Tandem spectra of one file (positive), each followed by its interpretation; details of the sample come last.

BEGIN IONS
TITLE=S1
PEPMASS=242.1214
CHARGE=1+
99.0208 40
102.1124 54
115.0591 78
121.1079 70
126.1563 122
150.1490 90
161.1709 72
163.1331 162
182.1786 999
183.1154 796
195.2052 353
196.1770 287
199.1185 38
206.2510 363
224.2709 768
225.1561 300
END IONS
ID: Ion formula probably C12H20NO2S+. This scan alone may not settle the call. Some main peaks are unassigned, so the spectrum may be mixed. Elutes at 1880 s.

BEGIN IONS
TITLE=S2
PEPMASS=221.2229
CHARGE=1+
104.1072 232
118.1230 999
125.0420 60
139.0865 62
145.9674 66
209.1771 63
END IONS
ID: By mass alone: 118.1230 C6H16NO+, 104.1072 C5H14NO+. Elutes at 1937 s.

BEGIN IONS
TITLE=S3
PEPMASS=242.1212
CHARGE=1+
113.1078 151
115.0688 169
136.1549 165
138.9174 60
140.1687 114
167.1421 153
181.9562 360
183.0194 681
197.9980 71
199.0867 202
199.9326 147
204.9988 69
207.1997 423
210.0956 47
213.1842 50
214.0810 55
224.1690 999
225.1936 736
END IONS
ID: Ion formula probably C12H20NO2S+. This scan alone may not settle the call. Some main peaks are unassigned, so the spectrum may be mixed. Elutes at 1838 s.

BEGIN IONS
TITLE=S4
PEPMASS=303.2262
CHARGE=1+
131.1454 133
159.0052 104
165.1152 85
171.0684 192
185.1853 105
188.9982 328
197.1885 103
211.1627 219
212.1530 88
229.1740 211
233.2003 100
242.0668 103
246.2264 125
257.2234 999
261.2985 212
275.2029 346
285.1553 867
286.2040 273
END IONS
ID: Ion formula probably C13H32N2NaO4+. Another ion of the same compound would help confirm this. Some main peaks are unassigned, so the spectrum may be mixed. Elutes at 1864 s.

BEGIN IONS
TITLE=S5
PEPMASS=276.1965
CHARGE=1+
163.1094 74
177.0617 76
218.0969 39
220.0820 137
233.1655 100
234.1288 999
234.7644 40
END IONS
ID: Ion formula probably C17H26NO2+. This scan alone may not settle the call. Some main peaks are unassigned, so the spectrum may be mixed. Elutes at 1856 s.

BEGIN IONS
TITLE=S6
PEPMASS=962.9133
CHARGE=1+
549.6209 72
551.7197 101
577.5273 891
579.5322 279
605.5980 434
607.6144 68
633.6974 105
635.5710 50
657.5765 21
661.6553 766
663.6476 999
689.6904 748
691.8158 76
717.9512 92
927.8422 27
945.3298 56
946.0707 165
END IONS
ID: Ion formula probably C61H120NO6+. Elutes at 1862 s.

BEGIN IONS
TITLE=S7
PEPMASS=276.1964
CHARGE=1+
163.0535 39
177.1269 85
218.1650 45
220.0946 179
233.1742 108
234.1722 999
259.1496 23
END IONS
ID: The ion is C17H26NO2+. This scan alone may not settle the call. Some main peaks are unassigned, so the spectrum may be mixed. Elutes at 1824 s.

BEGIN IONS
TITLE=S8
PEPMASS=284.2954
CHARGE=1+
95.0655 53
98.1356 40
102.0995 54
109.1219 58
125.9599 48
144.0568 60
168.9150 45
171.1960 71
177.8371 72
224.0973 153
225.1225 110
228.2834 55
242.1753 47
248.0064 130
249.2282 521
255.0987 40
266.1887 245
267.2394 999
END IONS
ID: Ion formula probably C18H38NO+. Some main peaks are unassigned, so the spectrum may be mixed. Elutes at 1840 s.

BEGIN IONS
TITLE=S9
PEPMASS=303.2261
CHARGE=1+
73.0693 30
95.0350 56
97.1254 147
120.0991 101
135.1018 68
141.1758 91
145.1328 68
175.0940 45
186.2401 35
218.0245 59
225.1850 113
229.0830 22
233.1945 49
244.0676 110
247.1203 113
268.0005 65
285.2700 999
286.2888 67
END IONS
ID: By mass alone: 135.1018 C6H15O3+, 95.0350 C3H3N4+. Elutes at 1832 s.

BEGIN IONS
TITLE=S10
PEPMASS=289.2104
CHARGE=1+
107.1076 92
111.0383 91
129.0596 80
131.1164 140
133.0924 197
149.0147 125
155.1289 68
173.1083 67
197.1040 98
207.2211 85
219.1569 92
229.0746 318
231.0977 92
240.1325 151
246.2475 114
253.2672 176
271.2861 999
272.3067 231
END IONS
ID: By mass alone: 155.1289 C7H15N4+. Elutes at 1853 s.

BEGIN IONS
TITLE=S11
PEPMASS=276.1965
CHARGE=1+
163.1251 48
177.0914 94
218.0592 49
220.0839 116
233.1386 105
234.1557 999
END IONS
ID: The ion is C17H26NO2+. This scan alone may not settle the call. Some main peaks are unassigned, so the spectrum may be mixed. Elutes at 1899 s.

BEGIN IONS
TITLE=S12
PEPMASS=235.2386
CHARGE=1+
118.1229 999 C6H16NO+
132.1385 65 C7H18NO+
END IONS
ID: Ion formula probably C12H31N2O2+. This scan alone may not settle the call. Elutes at 1876 s.

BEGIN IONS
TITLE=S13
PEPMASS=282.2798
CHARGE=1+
95.0857 52 C7H11+
97.1013 94 C7H13+
100.0758 46 C5H10NO+
109.1013 37 C8H13+
111.1170 75 C8H15+
114.0914 72 C6H12NO+
121.1013 37 C9H13+
128.1072 65 C7H14NO+
135.1171 64 C10H15+
142.1229 51 C8H16NO+
149.1328 67 C11H17+
156.1387 37 C9H18NO+
163.1492 35
170.1541 35 C10H20NO+
212.2013 33 C13H26NO+ loss of C5H10
247.2427 238 C18H31+ loss of H2O + NH3
265.2534 211 C18H33O+ loss of NH3
282.2799 999 precursor
END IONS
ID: Tentatively the lipid FA 18:1 amide (C18H35NO, [M+H]+). Elutes at 1850 s.

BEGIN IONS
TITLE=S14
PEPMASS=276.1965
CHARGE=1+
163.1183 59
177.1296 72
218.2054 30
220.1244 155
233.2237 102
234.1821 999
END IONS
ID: The ion is C17H26NO2+. This scan alone may not settle the call. Some main peaks are unassigned, so the spectrum may be mixed. Elutes at 1921 s.

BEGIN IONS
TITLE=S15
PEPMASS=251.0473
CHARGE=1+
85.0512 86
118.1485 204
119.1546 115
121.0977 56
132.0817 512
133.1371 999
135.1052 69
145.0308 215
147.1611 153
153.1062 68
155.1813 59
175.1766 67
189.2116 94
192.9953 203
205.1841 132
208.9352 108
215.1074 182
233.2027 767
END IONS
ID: Not annotated. Elutes at 1840 s.

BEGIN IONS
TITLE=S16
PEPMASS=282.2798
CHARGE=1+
95.0856 51 C7H11+
97.0649 31 C6H9O+
97.1013 99 C7H13+
100.0759 53 C5H10NO+
109.1013 41 C8H13+
111.1170 67 C8H15+
114.0916 75 C6H12NO+
121.1014 48 C9H13+
123.1170 36 C9H15+
125.0963 35 C8H13O+
128.1072 68 C7H14NO+
135.1171 56 C10H15+
142.1231 44 C8H16NO+
149.1328 61 C11H17+
163.1488 48
247.2427 240 C18H31+ loss of H2O + NH3
265.2533 241 C18H33O+ loss of NH3
282.2798 999 precursor
END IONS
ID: Tentatively the lipid FA 18:1 amide (C18H35NO, [M+H]+). Elutes at 1903 s.

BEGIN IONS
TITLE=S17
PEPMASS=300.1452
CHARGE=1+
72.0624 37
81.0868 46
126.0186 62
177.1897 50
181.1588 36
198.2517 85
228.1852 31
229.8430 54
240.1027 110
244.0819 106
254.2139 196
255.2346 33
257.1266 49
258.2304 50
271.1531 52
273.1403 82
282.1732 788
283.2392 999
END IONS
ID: Losses from the precursor: C4H8 to 244.0819. By mass alone: 126.0186 C5H4NO3+. Elutes at 1858 s.

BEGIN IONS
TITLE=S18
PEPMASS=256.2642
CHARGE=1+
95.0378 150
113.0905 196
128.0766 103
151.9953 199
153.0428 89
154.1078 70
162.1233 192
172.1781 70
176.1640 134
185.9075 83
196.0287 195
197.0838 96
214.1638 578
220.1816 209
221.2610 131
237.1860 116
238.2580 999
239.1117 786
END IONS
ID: Ion formula probably C16H34NO+. This scan alone may not settle the call. Some main peaks are unassigned, so the spectrum may be mixed. Elutes at 1835 s.

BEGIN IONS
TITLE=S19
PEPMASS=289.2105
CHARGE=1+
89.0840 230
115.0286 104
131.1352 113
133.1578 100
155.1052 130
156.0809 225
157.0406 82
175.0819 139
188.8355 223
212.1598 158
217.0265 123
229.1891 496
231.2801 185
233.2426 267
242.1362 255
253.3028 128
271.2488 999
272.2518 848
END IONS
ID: Losses from the precursor: C2H4O2 to 229.1891. Elutes at 1896 s.

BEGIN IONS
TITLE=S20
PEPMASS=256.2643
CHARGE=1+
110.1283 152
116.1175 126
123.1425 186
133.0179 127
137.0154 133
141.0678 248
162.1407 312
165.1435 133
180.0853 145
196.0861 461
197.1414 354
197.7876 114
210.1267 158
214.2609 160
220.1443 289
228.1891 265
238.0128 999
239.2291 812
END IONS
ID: Ion formula probably C16H34NO+. This scan alone may not settle the call. Some main peaks are unassigned, so the spectrum may be mixed. Elutes at 1878 s.

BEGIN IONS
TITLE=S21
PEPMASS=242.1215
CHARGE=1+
106.0649 11 C7H8N+
107.8888 5
113.9401 6
164.1313 5
196.0792 10 C10H14NOS+ loss of C2H6O
196.2448 5
214.0896 8 C10H16NO2S+ loss of C2H4
221.1765 5
242.1214 999 precursor
END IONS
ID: C12H20NO2S+; most likely C12H19NO2S as [M+H]+. No structure assigned. Elutes at 1902 s.

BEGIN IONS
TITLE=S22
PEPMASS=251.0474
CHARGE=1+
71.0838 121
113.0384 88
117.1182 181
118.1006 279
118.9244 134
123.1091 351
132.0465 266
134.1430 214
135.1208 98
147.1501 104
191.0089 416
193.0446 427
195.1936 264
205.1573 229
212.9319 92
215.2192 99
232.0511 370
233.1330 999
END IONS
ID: By mass alone: 113.0384 C9H5+. Elutes at 1936 s.

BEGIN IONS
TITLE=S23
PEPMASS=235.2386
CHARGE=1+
118.1229 999 C6H16NO+
132.1383 59 C7H18NO+
END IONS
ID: Ion formula probably C12H31N2O2+. Elutes at 1919 s.

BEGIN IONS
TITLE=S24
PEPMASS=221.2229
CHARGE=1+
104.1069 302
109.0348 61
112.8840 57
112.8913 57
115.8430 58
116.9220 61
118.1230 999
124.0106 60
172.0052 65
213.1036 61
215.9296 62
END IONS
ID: By mass alone: 118.1230 C6H16NO+, 104.1069 C5H14NO+. Elutes at 1843 s.

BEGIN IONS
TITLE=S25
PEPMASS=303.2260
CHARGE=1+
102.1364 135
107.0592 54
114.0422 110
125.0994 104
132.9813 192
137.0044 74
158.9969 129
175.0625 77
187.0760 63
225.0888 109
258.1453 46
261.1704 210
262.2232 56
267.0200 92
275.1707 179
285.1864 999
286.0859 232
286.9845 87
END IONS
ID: Ion formula probably C13H32N2NaO4+. Another ion of the same compound would help confirm this. Some main peaks are unassigned, so the spectrum may be mixed. Elutes at 1886 s.

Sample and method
Source: Homo sapiens
Mass spectrometer: LTQ Orbitrap Velos
Strain: HEK293T-ACE2
Treatment: SARS-CoV-2 infection (USA-WA1/2020)
Material: cells
Dataset: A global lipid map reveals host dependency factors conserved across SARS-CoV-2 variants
